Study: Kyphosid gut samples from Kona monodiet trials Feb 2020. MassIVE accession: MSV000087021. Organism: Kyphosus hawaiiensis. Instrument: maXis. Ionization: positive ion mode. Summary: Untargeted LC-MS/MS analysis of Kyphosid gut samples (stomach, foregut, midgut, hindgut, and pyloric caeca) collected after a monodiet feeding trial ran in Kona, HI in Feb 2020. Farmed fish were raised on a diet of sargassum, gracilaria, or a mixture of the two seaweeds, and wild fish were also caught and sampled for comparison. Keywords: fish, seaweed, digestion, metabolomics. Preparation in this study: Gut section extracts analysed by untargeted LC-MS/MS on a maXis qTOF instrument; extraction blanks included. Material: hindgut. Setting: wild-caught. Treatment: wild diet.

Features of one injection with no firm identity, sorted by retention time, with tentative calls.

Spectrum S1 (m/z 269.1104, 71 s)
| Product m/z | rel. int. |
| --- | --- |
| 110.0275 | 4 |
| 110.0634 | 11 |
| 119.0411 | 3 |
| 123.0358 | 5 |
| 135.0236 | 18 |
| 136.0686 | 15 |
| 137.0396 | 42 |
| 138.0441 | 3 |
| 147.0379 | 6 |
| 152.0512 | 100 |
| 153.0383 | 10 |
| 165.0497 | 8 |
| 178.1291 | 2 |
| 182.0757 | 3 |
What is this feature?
Tentative composition C10H18N2NaO5+. This ion alone may not settle the call. Some main peaks are unassigned, so the spectrum may be mixed.

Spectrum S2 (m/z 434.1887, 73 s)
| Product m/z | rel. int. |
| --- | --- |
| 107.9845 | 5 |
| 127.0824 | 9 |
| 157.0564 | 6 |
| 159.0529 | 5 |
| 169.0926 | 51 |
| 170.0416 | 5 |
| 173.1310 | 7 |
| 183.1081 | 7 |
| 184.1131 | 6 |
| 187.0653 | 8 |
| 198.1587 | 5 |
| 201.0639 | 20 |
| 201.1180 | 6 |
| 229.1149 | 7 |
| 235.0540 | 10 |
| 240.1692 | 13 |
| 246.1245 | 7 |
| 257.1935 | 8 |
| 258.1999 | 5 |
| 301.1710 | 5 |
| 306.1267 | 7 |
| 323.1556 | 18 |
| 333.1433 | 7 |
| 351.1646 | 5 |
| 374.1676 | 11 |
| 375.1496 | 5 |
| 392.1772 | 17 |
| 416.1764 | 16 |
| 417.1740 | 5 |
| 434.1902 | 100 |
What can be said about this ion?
Neutral losses: H2O to 416.1764, C2H2O to 392.1772, C2H4O2 to 374.1676. Peaks explained: 416.1764 C17H30N5O3S2+, 392.1772 C15H30N5O3S2+, 374.1676 C15H28N5O2S2+, 323.1556 C12H27N4O2S2+. Tentative composition C17H32N5O4S2+. Estimated probability 0.53.

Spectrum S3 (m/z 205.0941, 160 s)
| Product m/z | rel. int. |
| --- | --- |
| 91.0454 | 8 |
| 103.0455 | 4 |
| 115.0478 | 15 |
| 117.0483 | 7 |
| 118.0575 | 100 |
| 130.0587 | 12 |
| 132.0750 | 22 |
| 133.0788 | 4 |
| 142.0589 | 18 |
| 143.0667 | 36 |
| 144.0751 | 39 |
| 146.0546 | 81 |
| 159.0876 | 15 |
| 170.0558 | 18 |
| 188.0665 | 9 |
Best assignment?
Neutral losses: H2O + NH3 to 170.0558, CH2O2 to 159.0876.

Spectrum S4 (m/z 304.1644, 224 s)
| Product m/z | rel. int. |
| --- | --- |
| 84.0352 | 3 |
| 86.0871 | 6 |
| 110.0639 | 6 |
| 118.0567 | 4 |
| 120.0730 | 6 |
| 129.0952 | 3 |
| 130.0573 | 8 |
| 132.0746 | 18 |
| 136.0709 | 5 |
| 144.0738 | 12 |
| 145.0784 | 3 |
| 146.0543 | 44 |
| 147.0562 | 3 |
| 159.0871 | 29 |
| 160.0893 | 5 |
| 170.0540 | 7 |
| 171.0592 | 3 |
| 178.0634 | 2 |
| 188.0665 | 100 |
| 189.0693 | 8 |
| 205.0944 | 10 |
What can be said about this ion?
The ion is C16H22N3O3+. A better scan would help confirm this. Some main peaks are unassigned, so the spectrum may be mixed.

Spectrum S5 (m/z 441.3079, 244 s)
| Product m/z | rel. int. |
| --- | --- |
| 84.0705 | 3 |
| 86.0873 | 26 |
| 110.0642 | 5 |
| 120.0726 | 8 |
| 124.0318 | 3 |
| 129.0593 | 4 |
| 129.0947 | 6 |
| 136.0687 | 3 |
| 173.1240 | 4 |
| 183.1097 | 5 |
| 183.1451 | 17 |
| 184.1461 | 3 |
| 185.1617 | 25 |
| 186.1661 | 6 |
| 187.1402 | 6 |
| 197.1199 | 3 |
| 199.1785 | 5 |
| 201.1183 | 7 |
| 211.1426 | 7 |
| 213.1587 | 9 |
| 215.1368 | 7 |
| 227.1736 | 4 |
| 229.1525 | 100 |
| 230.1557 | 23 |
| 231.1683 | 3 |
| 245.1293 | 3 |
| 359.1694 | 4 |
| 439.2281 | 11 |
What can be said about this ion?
The ion is C22H41N4O5+. A better scan would help confirm this.

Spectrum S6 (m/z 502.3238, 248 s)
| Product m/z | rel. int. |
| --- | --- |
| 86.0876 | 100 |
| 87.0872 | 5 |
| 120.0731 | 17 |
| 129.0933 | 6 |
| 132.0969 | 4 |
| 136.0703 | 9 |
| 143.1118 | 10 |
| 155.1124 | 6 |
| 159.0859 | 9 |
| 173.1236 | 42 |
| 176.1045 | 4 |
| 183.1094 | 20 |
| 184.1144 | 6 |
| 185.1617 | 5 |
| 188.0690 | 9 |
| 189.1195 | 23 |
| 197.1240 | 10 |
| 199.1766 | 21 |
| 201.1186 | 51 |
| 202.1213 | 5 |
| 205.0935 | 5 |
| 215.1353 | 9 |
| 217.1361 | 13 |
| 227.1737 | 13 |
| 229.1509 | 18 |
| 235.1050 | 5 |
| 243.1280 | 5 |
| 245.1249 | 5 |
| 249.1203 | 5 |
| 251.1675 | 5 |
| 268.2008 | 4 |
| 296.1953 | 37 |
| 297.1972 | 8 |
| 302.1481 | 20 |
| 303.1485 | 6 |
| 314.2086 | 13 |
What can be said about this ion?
The ion is C23H44N5O7+. A better scan would help confirm this. Some main peaks are unassigned, so the spectrum may be mixed.

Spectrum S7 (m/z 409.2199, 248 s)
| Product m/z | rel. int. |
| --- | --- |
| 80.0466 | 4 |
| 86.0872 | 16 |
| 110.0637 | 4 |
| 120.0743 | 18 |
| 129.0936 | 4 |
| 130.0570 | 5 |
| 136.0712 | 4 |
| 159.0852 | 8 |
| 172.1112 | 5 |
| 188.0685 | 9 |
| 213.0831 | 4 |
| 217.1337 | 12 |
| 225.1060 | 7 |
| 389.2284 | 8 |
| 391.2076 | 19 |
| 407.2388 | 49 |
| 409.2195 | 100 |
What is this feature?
Neutral losses: H2O to 391.2076. Low-mass fragments fit 172.1112 C12H14N+.

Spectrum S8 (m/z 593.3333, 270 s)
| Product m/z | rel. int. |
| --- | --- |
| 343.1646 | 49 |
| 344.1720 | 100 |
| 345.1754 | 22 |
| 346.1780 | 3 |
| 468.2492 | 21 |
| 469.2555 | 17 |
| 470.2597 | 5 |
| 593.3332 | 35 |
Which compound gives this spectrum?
Ion C33H45N4O6+, likely [M+H]+ of C33H44N4O6; structure open. Estimated probability 0.74.
Chance of each structure for C33H44N4O6 [M+H]+: CCC1=C(C)C(Cc2[nH]c(C=C3N=C(CC4NC(=O)C(C)C4CC)C(C)=C3CCC(=O)O)c(CCC(=O)O)c2C)NC1=O (in silico) (0.16) | none of these (0.84)

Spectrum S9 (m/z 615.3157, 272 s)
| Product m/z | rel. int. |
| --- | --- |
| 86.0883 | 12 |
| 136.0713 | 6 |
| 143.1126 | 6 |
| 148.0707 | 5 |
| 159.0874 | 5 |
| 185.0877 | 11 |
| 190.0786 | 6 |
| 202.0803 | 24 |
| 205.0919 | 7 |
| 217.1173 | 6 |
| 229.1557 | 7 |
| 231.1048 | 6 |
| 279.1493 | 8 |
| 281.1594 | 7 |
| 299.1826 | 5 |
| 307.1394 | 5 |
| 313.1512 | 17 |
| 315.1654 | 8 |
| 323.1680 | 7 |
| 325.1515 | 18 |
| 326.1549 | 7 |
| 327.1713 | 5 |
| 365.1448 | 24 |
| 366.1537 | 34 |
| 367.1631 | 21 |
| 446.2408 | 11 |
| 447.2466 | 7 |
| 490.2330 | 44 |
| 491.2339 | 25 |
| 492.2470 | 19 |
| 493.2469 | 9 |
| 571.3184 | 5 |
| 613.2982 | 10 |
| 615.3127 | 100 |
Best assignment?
[M+Na]+ of C33H44N4O6; best candidate, uncertain: Urobilinogen, CCC1=C(C)C(Cc2[nH]c(Cc3[nH]c(CC4NC(=O)C(C)=C4CC)c(C)c3CCC(=O)O)c(CCC(=O)O)c2C)NC1=O. Class: Tetrapyrroles and derivatives. Estimated probability 0.58.
Chance of each structure for C33H44N4O6 [M+Na]+: Urobilinogen, CCC1=C(C)C(Cc2[nH]c(Cc3[nH]c(CC4NC(=O)C(C)=C4CC)c(C)c3CCC(=O)O)c(CCC(=O)O)c2C)NC1=O (0.58) | CCC1=C(C)C(Cc2[nH]c(Cc3[nH]c(CC4NC(=O)C(CC)=C4C)c(C)c3CCC(=O)O)c(CCC(=O)O)c2C)NC1=O (0.05) | none of these (0.37)

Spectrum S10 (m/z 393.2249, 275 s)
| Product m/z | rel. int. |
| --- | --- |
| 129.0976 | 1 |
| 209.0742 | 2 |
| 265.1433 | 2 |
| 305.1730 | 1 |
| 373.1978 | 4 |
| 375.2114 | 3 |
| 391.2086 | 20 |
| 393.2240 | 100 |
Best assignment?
Ion C20H34NaO6+, likely [M+Na]+ of C20H34O6; structure open.

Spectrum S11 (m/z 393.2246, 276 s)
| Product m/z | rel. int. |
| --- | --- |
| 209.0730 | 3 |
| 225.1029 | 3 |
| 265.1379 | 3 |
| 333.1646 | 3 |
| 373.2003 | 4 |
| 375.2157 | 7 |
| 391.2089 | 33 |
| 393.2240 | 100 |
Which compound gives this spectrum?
Ion C20H34NaO6+, likely [M+Na]+ of C20H34O6; structure open.

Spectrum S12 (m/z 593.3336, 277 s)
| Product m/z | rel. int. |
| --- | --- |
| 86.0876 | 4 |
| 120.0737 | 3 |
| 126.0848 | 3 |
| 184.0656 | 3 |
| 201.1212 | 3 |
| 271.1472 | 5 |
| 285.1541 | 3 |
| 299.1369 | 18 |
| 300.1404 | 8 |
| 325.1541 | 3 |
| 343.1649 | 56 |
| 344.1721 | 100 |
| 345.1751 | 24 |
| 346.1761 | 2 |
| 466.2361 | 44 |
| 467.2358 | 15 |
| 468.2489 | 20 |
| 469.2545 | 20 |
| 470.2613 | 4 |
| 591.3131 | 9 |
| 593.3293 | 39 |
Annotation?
Ion C33H45N4O6+, likely [M+H]+ of C33H44N4O6; structure open. Estimated probability 0.85.
Chance of each structure for C33H44N4O6 [M+H]+: CCC1=C(C)C(=O)NC1CC1=NC(=Cc2[nH]c(CC3NC(=O)C(CC)C3C)c(C)c2CCC(=O)O)C(CCC(=O)O)=C1C (in silico) (0.12) | CCC=C(C)C(Cc1[nH]c(C=C2N=C(CC3NC(=O)C(C)=C3CC)C(C)=C2CCC(=O)O)c(CCC(=O)O)c1C)NC=O (0.04) | none of these (0.84)

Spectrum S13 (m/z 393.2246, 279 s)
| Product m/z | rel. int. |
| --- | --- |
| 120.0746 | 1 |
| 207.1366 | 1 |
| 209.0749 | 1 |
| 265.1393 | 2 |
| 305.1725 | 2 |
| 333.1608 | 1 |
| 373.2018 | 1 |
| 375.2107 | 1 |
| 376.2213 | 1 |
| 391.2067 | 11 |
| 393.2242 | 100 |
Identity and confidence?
The ion is C20H34NaO6+. A better scan would help confirm this.

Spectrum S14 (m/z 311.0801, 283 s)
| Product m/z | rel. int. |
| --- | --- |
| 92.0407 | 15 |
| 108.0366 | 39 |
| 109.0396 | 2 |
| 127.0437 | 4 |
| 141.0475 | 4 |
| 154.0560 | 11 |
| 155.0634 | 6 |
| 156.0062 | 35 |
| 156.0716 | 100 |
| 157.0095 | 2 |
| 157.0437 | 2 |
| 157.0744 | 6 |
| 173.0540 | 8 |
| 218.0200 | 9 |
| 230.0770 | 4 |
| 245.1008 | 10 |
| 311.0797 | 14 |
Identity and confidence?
Peaks explained: 155.0634 C7H11N2S+, 141.0475 C6H9N2S+. Likely Sulfadimethoxine, COc1cc(NS(=O)(=O)c2ccc(N)cc2)nc(OC)n1 or a close isomer (C12H14N4O4S, [M+H]+). Estimated probability 0.73.
Chance of each structure for C12H14N4O4S [M+H]+: Sulfadimethoxine, COc1cc(NS(=O)(=O)c2ccc(N)cc2)nc(OC)n1 (0.24) | Sulfadoxine, COc1ncnc(NS(=O)(=O)c2ccc(N)cc2)c1OC (0.11) | sulphamoprine, COc1cc(OC)nc(NS(=O)(=O)c2ccc(N)cc2)n1 (0.03) | none of these (0.62)

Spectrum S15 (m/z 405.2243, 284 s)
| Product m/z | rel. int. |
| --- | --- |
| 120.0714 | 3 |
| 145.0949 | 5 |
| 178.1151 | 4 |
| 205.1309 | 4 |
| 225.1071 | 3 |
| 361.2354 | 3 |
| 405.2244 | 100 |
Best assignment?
Neutral losses: CO2 to 361.2354. Tentative composition C21H34NaO6+. A better scan would help confirm this.

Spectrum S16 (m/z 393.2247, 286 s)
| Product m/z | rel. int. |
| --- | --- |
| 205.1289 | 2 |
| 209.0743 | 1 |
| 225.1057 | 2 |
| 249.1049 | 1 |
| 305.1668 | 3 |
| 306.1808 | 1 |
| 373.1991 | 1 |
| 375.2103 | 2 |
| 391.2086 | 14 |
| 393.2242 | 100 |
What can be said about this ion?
Ion C20H34NaO6+, likely [M+Na]+ of C20H34O6; structure open.
